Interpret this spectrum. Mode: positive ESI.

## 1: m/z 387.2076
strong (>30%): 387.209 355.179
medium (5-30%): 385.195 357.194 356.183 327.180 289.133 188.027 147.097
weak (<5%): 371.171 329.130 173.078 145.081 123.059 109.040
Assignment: Tentative composition C25H27N2O2+. Eluted at 249 s.

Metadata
Acquired on: maXis
Sample: run type: standard; method: C18 reverse phase, ESI positive, maXis; extract: dichloromethane-methanol (1:1)
Project: Sarcophyton coral samples from Palau
MassIVE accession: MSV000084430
